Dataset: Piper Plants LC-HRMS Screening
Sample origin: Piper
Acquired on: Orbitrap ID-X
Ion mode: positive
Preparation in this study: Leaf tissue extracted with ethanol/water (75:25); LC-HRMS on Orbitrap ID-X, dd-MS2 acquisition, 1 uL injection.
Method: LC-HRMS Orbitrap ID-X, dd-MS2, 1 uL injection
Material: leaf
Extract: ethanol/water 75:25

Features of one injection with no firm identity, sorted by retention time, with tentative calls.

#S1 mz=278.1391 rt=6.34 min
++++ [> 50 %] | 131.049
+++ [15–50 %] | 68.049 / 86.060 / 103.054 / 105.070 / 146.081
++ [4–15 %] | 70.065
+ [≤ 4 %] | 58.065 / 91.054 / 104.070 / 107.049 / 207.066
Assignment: Likely formula C15H19NO4 ([M+H]+, ion C15H20NO4+).
Peaks:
  68.049 C4H6N+
  70.065 C4H8N+
  86.060 C4H8NO+
  103.054 C8H7+
  105.070 C8H9+
  131.049 C9H7O+
  146.081 C6H12NO3+

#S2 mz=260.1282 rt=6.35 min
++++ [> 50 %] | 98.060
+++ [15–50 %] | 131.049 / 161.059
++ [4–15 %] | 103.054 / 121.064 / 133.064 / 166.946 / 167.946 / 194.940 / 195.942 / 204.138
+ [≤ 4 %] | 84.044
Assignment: [M+H]+ of C15H17NO3; best candidate, uncertain: O=C(N1CCCC1)C1(c2ccc3c(c2)OCO3)CC1.
Structure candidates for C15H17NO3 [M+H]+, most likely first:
  O=C(N1CCCC1)C1(c2ccc3c(c2)OCO3)CC1, p=0.63
  none of these, p=0.37
Peaks:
  98.060 C5H8NO+
  103.054 C8H7+
  121.064 C8H9O+
  131.049 C9H7O+
  133.064 C9H9O+
  161.059 C10H9O2+
  204.138 C13H18NO+

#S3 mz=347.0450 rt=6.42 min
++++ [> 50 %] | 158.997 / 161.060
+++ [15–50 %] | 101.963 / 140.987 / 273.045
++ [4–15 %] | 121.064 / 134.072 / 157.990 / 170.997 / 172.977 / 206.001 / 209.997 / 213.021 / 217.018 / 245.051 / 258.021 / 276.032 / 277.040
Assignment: Neutral losses: C2H2O3 to 273.045. Fragments with one fitting formula: 121.064 C8H9O+.

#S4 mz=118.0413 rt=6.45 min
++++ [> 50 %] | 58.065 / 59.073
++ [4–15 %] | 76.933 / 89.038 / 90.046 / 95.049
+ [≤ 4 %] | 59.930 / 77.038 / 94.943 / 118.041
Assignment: Fragments with one fitting formula: 89.038 C7H5+, 58.065 C3H8N+.

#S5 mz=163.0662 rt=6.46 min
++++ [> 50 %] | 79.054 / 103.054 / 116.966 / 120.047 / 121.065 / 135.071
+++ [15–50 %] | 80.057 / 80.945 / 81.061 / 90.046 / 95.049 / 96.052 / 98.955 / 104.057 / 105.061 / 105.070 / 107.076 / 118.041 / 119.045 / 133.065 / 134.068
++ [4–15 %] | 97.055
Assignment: Neutral losses: CO to 135.071.

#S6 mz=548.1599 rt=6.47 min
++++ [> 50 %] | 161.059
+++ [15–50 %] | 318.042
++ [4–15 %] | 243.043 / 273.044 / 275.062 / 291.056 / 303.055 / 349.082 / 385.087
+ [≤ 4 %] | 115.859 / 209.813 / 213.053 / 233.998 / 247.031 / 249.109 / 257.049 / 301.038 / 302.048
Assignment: Not annotated.

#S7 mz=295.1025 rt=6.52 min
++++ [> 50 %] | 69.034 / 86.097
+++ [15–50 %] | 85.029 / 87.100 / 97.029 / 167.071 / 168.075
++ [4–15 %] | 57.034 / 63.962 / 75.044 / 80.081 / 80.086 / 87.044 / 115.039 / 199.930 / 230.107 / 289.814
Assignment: Fragments with one fitting formula: 97.029 C5H5O2+, 87.044 C4H7O2+, 86.097 C5H12N+, 85.029 C4H5O2+, 75.044 C3H7O2+, 69.034 C4H5O+, 57.034 C3H5O+. Commonly read as 86.097 (leucine or isoleucine immonium), though other structures fit.

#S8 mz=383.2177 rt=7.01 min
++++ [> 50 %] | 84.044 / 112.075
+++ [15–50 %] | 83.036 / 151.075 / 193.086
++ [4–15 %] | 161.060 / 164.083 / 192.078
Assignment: Ranked ion formulas (unconfirmed): C19H31N2O6+ 0.75. Top candidate: [M+H]+ of C19H30N2O6. Under C19H31N2O6+: main product ions: 193.086 C11H13O3+, 161.060 C10H9O2+, 151.075 C9H11O2+, 112.075 C6H10NO+, 84.044 C4H6NO+.

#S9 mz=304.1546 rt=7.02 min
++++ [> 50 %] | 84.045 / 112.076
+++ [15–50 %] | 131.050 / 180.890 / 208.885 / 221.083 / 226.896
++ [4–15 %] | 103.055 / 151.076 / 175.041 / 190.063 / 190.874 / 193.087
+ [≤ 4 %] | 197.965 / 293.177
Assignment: Tentative composition C17H22NO4+. This ion alone may not settle the call.
Peaks:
  84.045 C4H6NO+
  103.055 C8H7+
  112.076 C6H10NO+
  131.050 C9H7O+
  221.083 C15H11NO+•

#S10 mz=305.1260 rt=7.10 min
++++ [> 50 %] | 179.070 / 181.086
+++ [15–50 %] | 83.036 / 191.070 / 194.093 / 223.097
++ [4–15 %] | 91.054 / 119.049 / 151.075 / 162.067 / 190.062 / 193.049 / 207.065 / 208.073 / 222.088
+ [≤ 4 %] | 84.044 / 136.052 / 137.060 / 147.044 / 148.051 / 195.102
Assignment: Ranked ion formulas (unconfirmed): C12H22N2O5P+ 0.42.

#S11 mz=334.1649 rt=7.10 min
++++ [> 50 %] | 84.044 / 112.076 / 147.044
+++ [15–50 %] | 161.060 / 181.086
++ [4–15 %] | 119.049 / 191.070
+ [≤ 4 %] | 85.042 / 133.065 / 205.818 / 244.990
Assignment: Tentative composition C18H24NO5+.
Peaks:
  84.044 C4H6NO+
  112.076 C6H10NO+
  119.049 C8H7O+
  147.044 C9H7O2+
  161.060 C10H9O2+
  181.086 C10H13O3+
  191.070 C11H11O3+

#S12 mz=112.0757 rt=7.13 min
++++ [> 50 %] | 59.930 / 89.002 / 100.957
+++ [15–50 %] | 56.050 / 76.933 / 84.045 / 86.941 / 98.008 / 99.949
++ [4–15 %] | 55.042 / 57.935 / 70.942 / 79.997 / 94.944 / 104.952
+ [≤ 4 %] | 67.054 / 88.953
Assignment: Composition C6H10NO+; not identified further. Some main peaks are unassigned, so the spectrum may be mixed.

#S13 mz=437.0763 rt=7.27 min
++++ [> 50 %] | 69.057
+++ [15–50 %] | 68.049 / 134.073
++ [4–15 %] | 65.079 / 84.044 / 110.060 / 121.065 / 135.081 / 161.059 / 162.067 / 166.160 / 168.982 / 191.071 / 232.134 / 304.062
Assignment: Fragments with one fitting formula: 135.081 C9H11O+, 121.065 C8H9O+, 110.060 C6H8NO+, 84.044 C4H6NO+, 68.049 C4H6N+.

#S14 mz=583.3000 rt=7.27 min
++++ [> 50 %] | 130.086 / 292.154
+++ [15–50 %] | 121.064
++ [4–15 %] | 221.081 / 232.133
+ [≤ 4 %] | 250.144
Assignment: Possibly a dimer of the ion at 292.154. Fragments with one fitting formula: 130.086 C6H12NO2+, 121.064 C8H9O+. Ranked ion formulas (unconfirmed): C25H48N2O11P+ 0.12.

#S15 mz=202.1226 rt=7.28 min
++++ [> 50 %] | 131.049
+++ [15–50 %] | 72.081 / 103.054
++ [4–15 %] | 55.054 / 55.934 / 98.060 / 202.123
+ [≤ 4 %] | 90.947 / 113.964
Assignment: Likely 1-Cinnamoylpyrrolidine, O=C(C=Cc1ccccc1)N1CCCC1 (C13H15NO, [M+H]+).
Structure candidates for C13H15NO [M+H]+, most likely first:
  1-Cinnamoylpyrrolidine, O=C(C=Cc1ccccc1)N1CCCC1, p=0.77
  none of these, p=0.23
Peaks:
  55.054 C4H7+
  72.081 C4H10N+ from *N1CCCC1
  98.060 C5H8NO+ from *C(=O)N1CCCC1
  103.054 C8H7+ from *C=Cc1ccccc1
  131.049 C9H7O+ from *C(=O)C=Cc1ccccc1
  202.123 C13H16NO+ (precursor)

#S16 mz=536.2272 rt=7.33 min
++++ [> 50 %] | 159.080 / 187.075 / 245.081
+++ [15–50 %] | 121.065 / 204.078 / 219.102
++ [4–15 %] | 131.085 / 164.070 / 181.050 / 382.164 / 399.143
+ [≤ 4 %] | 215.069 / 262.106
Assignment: Ranked ion formulas (unconfirmed): C30H34NO8+ 0.57. Under C30H34NO8+: peaks explained: 399.143 C22H23O7+, 382.164 C22H24NO5+, 245.081 C14H13O4+, 219.102 C13H15O3+, 187.075 C12H11O2+, 181.050 C9H9O4+, 164.070 C9H10NO2+, 159.080 C11H11O+, 131.085 C10H11+, 121.065 C8H9O+.

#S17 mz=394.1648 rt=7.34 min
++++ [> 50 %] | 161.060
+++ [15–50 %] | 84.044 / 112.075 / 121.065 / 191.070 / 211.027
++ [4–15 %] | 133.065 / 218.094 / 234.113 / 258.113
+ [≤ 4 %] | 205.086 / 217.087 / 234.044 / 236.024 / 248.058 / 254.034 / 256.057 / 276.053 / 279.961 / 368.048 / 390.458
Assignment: Tentative composition C23H24NO5+.
Peaks:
  84.044 C4H6NO+
  112.075 C6H10NO+
  121.065 C8H9O+
  133.065 C9H9O+
  161.060 C10H9O2+
  191.070 C11H11O3+
  218.094 C13H14O3+•

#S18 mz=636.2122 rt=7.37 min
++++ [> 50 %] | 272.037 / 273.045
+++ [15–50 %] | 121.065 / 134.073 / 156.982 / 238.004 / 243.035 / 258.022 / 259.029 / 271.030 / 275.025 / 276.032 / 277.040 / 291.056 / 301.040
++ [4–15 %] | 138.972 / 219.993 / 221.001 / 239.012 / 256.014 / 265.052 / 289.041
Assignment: Fragments with one fitting formula: 121.065 C8H9O+. Ranked ion formulas (unconfirmed): C24H39NNaO17+ 0.16.

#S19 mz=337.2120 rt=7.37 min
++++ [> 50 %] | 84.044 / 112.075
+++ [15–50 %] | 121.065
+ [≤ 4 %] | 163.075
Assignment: Tentative composition C18H29N2O4+.
Peaks:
  84.044 C4H6NO+
  112.075 C6H10NO+
  121.065 C8H9O+

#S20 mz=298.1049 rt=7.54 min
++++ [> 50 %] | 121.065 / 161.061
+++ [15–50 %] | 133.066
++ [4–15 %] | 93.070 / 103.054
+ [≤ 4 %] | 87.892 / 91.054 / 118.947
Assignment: Composition C15H17NNaO4+; not identified further. This ion alone may not settle the call.

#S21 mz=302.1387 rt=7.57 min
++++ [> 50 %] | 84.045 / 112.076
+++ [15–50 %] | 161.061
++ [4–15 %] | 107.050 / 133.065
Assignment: Tentative composition C17H20NO4+.
Structure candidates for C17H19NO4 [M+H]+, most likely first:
  O=C(C=CC=CC1CCCCC1)NC1=CC(=O)C2OC2C1=O, p=0.09
  CC(C)CC=CC=CC=CC(=O)NC1=CC(=O)C2OC2C1=O, p=0.04
  none of these, p=0.87
Peaks:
  84.045 C4H6NO+
  107.050 C7H7O+
  112.076 C6H10NO+
  133.065 C9H9O+

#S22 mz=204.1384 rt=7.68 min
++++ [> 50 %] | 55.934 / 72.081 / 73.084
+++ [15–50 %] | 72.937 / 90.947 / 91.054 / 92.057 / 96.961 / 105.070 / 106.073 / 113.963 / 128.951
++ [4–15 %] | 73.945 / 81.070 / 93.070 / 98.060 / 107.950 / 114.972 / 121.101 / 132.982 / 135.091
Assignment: Likely formula C13H17NO ([M+H]+, ion C13H18NO+). Some main peaks are unassigned, so the spectrum may be mixed.
